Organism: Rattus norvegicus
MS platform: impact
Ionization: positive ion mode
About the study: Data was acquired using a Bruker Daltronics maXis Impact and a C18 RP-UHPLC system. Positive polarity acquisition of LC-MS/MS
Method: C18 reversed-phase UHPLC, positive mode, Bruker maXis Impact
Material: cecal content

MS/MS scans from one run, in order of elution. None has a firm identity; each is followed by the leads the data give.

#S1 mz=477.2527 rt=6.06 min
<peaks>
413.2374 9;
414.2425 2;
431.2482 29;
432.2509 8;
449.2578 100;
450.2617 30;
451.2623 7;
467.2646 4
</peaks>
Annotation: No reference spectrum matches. No formula scored well. Mass differences fit CO to 449.2578, CH2O2 to 431.2482.

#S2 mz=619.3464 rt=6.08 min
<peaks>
148.0739 12 [C7H11NNaO+];
202.0845 67 [C10H13NNaO2+];
203.0881 7;
313.1530 21;
315.1690 100;
316.1713 18;
325.1530 13;
327.1691 35;
328.1721 7;
477.9888 9;
540.0068 27;
558.0161 9;
617.3307 12;
619.3467 25 [precursor]
</peaks>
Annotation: [M+Na]+ of C33H48N4O6, probably Stercobilinogen, CCC1C(=O)NC(Cc2[nH]c(Cc3[nH]c(CC4NC(=O)C(C)C4CC)c(C)c3CCC(=O)O)c(CCC(=O)O)c2C)C1C.
Ranked candidates for C33H48N4O6 [M+Na]+: Stercobilinogen, CCC1C(=O)NC(Cc2[nH]c(Cc3[nH]c(CC4NC(=O)C(C)C4CC)c(C)c3CCC(=O)O)c(CCC(=O)O)c2C)C1C 0.71; other 0.29

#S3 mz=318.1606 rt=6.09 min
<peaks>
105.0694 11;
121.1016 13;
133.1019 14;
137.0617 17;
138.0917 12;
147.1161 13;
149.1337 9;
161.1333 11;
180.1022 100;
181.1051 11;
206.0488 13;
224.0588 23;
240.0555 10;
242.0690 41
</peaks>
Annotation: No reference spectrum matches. No formula scored well. Low-mass fragments fit 161.1333 C12H17+, 149.1337 C11H17+, 133.1019 C10H13+, 121.1016 C9H13+, 105.0694 C8H9+.

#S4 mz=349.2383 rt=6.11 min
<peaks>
107.0856 15 [C8H11+];
119.0865 11 [C9H11+];
121.1020 19 [C9H13+];
131.0851 11 [C10H11+];
135.1194 15;
145.1022 11 [C11H13+];
147.1180 16 [C11H15+];
175.1505 11;
180.1063 10;
271.2076 18 [C19H27O+ (C2H6O3 lost)];
313.2201 10;
331.2291 100 [C21H31O3+ (H2O lost)];
332.2281 26;
349.2386 52 [precursor]
</peaks>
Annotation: Composition C21H33O4+; not identified further. A better scan would help confirm this.
Ranked candidates for C21H32O4 [M+H]+: CC(=O)C1(O)CCC2C3CCC4CC(O)CCC4(C)C3C(=O)CC21C 0.42; other 0.58

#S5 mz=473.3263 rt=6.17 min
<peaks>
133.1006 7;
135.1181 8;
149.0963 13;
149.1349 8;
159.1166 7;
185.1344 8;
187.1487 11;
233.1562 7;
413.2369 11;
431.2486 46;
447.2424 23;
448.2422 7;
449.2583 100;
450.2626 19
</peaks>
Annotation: Tentative composition C29H45O5+. A better scan would help confirm this. Some main peaks are unassigned, so the spectrum may be mixed.

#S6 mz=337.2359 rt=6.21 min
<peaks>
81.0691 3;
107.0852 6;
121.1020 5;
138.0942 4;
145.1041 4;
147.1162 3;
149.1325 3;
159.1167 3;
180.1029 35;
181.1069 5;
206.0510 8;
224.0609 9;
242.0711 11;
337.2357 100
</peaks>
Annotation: Tentative composition C18H34NaO4+. A better scan would help confirm this.

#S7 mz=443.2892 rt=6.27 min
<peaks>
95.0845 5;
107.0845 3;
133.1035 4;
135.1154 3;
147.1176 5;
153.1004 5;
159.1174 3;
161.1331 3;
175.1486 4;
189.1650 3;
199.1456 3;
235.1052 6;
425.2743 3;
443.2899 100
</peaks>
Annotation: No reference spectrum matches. No formula scored well. Low-mass fragments fit 161.1331 C12H17+, 159.1174 C12H15+, 147.1176 C11H15+.

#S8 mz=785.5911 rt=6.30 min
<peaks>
180.1019 5;
309.2572 25 [C23H33+];
310.2604 6;
337.2502 11;
339.2701 10 [C24H35O+];
355.2629 46 [C24H35O2+];
356.2682 17;
357.2790 100 [C24H37O2+];
358.2829 27;
373.2737 69 [C24H37O3+];
374.2774 20;
375.2862 10;
391.2859 36 [C24H39O4+];
392.2895 10
</peaks>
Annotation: Tentative composition C48H81O8+.

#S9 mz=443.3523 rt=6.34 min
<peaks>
107.0860 66 [C8H11+];
121.1010 67 [C9H13+];
133.1010 68 [C10H13+];
145.1018 63 [C11H13+];
147.1172 61 [C11H15+];
149.1321 67 [C11H17+];
159.1173 100 [C12H15+];
161.1317 64;
173.1325 68 [C13H17+];
175.1489 75 [C13H19+];
187.1488 59 [C14H19+];
189.1660 91;
201.1643 62 [C15H21+];
443.3521 73 [precursor]
</peaks>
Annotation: C29H47O3+; most likely C29H46O3 as [M+H]+. No structure assigned.

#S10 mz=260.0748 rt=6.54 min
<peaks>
159.0698 4;
175.0455 4;
200.0700 6 [C12H10NO2+ (C2H4S lost)];
203.0403 21 [C11H9NOS+•];
204.0468 3;
212.0718 4;
216.0483 16 [C12H10NOS+ (C2H4O lost)];
217.0540 4;
228.0485 6 [C13H10NOS+ (CH4O lost)];
230.0269 11 [C12H8NO2S+ (C2H6 lost)];
245.0511 100 [C13H11NO2S+•];
246.0540 13;
247.0496 4;
260.0754 8 [precursor]
</peaks>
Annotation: C14H14NO2S+; most likely C14H13NO2S as [M+H]+. No structure assigned.

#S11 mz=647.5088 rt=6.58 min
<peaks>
95.0847 5;
109.1009 6 [C8H13+];
123.1171 4;
137.1345 3;
155.1061 3;
161.1335 4;
243.2110 6 [C18H27+];
261.2221 18 [C18H29O+];
262.2256 4;
279.2325 100 [C18H31O2+];
280.2372 16;
297.2429 29 [C18H33O3+];
298.2463 6;
315.2523 4
</peaks>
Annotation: Tentative composition C36H71O9+.

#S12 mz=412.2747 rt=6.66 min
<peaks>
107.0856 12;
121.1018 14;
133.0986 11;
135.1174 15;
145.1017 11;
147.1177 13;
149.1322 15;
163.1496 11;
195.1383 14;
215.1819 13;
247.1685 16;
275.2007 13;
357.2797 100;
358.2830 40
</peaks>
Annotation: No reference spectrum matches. No formula scored well. Low-mass fragments fit 149.1322 C11H17+, 147.1177 C11H15+, 145.1017 C11H13+, 135.1174 C10H15+, 121.1018 C9H13+, 107.0856 C8H11+.

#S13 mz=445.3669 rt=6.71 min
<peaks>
107.0856 44 [C8H11+];
119.0854 47 [C9H11+];
133.1020 40 [C10H13+];
145.1015 39 [C11H13+];
161.1323 45 [C12H17+];
163.1498 35;
175.1490 58 [C13H19+];
177.1640 34 [C13H21+];
189.1642 49 [C14H21+];
201.1640 79 [C15H21+];
215.1804 49 [C16H23+];
219.1753 100 [C15H23O+];
409.3440 60;
427.3605 54 [C29H47O2+ (H2O lost)]
</peaks>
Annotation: C29H49O3+; most likely C29H48O3 as [M+H]+. No structure assigned.

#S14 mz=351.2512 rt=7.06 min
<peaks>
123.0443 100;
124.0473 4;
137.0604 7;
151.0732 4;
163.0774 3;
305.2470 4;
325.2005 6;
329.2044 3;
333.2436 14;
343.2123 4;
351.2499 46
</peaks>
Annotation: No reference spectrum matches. Formula candidates: C19H36NaO4+ (score 0.12, explains 54%).

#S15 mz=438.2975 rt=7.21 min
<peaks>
98.9820 6;
140.0686 7;
147.1175 9 [C11H15+];
149.0984 7;
155.0107 12 [C3H8O5P+];
159.1150 8;
266.2849 100 [C18H36N+ (C3H9O6P lost)];
267.2875 10;
284.2969 25 [C18H38NO+ (C3H7O5P lost)];
285.2955 7;
337.2047 8;
355.2154 7;
364.2676 7;
438.2999 12 [precursor]
</peaks>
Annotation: Likely the lipid LPE O-16:1 (C21H44NO6P, [M+H]+). A better scan would help confirm this.

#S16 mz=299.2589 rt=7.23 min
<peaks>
81.0699 82 [C6H9+];
83.0857 47 [C6H11+];
93.0692 33 [C7H9+];
95.0851 100 [C7H11+];
97.1013 35 [C7H13+];
105.0688 31;
107.0850 49 [C8H11+ (C10H24O3 lost)];
109.1002 61;
119.0859 45 [C9H11+ (C9H24O3 lost)];
121.1011 50 [C9H13+ (C9H22O3 lost)];
133.1006 63 [C10H13+ (C8H22O3 lost)];
135.1168 36 [C10H15+ (C8H20O3 lost)];
147.1168 47 [C11H15+ (C7H20O3 lost)];
149.1323 36 [C11H17+ (C7H18O3 lost)]
</peaks>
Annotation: A weak lead: FA 18:1;O, C18H34O3, [M+H]+.

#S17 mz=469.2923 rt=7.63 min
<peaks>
97.1021 7 [C7H13+];
98.9840 43 [H4O4P+];
155.0106 100 [C3H8O5P+];
173.0185 12;
421.2646 6;
467.3090 16
</peaks>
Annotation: A weak lead: LPG O-16:1, C22H45O8P, [M+H]+.

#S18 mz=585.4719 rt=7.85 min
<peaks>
95.0852 10 [C7H11+];
109.1004 13;
123.1155 11;
135.1162 8 [C10H15+];
161.1324 8 [C12H17+];
209.1516 7;
217.1942 11;
235.2060 11 [C16H27O+];
253.2160 11 [C16H29O2+];
261.2185 18;
262.2253 8;
279.2312 100 [C18H31O2+];
280.2379 11;
297.2414 21
</peaks>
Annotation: Tentative composition C34H65O7+.

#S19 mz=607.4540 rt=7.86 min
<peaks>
131.0714 5 [C6H11O3+];
337.1983 4 [C17H30NaO5+];
337.2357 28 [C18H34NaO4+];
605.3835 4;
605.4282 12;
605.8762 3;
607.4528 100 [precursor]
</peaks>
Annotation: Tentative composition C34H64NaO7+.

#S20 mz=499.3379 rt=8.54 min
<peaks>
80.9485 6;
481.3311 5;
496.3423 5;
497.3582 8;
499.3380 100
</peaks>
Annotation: Tentative composition C29H48NaO5+. A better scan would help confirm this.

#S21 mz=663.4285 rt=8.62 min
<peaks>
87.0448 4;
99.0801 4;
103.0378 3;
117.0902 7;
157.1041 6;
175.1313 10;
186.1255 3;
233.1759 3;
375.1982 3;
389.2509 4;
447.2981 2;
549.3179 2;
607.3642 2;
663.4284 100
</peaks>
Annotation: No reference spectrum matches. No formula scored well. Mass differences fit C4H8 to 607.3642. Low-mass fragments fit 87.0448 C4H7O2+.

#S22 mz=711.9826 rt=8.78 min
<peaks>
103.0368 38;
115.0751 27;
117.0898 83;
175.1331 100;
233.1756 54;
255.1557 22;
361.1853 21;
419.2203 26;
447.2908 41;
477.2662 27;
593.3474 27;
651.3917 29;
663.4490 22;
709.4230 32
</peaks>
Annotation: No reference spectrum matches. No formula scored well.

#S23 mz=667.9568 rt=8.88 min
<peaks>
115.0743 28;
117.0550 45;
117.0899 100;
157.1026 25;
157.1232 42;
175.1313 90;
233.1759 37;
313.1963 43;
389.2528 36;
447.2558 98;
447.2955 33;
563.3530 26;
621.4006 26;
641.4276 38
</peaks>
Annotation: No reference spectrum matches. No formula scored well. Low-mass fragments fit 157.1026 C12H13+, 117.0550 C5H9O3+.

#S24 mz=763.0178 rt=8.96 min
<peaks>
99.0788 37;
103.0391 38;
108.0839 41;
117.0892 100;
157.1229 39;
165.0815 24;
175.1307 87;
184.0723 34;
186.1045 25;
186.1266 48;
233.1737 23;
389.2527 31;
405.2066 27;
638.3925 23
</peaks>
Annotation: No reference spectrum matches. No formula scored well. Low-mass fragments fit 103.0391 C4H7O3+.

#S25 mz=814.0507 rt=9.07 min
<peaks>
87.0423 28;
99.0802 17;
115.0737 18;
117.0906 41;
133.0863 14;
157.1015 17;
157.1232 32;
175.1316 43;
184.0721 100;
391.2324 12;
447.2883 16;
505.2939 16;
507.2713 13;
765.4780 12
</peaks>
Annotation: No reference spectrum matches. No formula scored well. Low-mass fragments fit 157.1015 C12H13+.

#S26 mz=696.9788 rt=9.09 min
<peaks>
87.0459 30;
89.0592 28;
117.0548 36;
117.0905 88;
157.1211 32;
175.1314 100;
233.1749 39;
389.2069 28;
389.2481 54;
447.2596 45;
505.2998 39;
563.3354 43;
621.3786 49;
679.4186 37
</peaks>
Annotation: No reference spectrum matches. No formula scored well. Low-mass fragments fit 117.0548 C5H9O3+, 89.0592 C4H9O2+. Often a marker: 89.0592 (polyethylene glycol unit); isomers are possible.

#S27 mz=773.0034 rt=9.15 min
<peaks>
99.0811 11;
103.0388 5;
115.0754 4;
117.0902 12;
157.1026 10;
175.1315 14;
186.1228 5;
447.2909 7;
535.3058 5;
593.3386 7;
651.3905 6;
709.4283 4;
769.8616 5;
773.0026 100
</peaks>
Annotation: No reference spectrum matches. No formula scored well. Low-mass fragments fit 103.0388 C4H7O3+, 99.0811 C6H11O+.

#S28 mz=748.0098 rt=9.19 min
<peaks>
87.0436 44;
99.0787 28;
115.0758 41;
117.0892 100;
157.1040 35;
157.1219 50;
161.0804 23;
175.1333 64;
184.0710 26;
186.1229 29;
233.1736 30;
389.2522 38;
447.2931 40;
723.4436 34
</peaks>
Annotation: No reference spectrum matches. No formula scored well. Low-mass fragments fit 115.0758 C6H11O2+, 87.0436 C4H7O2+.

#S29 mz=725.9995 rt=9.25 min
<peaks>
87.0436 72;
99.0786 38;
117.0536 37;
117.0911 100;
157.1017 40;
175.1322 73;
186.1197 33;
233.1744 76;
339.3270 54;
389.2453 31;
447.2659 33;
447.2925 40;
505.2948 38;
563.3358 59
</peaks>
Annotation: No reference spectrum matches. No formula scored well. Low-mass fragments fit 157.1017 C12H13+, 87.0436 C4H7O2+.
